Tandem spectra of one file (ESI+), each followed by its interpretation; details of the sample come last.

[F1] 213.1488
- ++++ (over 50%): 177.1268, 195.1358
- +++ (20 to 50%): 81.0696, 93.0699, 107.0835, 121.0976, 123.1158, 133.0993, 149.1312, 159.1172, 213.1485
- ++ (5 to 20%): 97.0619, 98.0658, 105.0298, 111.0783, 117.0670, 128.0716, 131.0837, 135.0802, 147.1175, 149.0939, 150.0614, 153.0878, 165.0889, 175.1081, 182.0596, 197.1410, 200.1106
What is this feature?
Composition C12H21O3+; not identified further. Some main peaks are unassigned, so the spectrum may be mixed. RT 255 s.

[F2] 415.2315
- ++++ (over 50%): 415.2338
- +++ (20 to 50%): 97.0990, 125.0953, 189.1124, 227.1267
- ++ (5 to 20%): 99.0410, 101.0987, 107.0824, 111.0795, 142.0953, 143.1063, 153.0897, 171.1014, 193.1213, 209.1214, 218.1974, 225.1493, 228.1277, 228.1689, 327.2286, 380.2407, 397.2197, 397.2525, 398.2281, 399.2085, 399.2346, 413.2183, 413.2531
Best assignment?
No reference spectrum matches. No confident formula. Precursor loses H2O to 397.2197. Small ions: 171.1014 C9H15O3+, 143.1063 C8H15O2+. RT 261 s.

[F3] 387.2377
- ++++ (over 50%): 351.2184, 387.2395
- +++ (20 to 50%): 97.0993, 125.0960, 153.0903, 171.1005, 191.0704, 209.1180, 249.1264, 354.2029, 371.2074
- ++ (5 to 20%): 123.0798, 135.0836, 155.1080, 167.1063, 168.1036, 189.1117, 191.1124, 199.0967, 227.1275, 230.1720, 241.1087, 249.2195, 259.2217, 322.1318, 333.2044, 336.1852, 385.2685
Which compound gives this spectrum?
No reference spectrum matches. No confident formula. Precursor loses 3 H2O to 333.2044. Small ions: 125.0960 C8H13O+. RT 253 s.

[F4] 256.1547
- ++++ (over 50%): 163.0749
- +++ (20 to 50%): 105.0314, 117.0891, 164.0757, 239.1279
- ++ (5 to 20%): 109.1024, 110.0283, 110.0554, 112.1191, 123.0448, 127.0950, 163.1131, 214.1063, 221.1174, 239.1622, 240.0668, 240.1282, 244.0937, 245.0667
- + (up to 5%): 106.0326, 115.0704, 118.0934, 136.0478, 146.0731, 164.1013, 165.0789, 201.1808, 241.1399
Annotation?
Tentative composition C13H22NO4+. A better scan would help confirm this. Confidence 0.85. RT 252 s.

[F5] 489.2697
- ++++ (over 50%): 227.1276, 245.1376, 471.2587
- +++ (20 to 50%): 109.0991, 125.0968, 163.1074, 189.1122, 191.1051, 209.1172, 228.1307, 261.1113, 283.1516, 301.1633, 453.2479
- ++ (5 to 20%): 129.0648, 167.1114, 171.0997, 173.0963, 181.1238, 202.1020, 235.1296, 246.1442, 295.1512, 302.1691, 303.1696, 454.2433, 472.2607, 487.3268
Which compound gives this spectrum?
Tentative composition C24H41O10+. Confidence 0.55. RT 267 s.

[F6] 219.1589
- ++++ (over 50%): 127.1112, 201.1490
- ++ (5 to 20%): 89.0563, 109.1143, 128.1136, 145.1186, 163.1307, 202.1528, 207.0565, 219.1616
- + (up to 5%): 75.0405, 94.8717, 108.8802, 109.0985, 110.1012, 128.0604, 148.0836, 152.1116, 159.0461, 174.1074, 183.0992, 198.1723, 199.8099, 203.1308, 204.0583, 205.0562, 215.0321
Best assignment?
Composition C11H23O4+; not identified further. A better scan would help confirm this. RT 257 s.

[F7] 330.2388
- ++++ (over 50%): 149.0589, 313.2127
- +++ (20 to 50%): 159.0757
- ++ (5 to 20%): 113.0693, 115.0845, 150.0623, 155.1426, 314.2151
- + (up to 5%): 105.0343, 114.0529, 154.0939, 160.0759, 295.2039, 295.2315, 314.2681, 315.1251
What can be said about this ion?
C16H32N3O4+; most likely C16H31N3O4 as [M+H]+. No structure assigned. Confidence 0.83. RT 263 s.

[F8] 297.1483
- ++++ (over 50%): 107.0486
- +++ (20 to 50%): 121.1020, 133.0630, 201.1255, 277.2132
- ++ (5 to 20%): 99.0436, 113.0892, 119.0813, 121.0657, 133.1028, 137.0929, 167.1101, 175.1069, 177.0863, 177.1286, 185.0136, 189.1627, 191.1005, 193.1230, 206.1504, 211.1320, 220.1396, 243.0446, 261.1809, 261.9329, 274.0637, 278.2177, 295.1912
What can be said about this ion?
Tentative composition C19H21O3+. Some main peaks are unassigned, so the spectrum may be mixed. RT 269 s.

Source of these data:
Organism or sample type: Homo sapiens
Acquired on: maXis
Preparation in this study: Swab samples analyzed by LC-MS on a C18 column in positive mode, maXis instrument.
Sample: method: C18 column, positive mode, maXis; material: skin swab, navel
Project: Surferbiome London
Keywords: surferbiome, american gut
Repository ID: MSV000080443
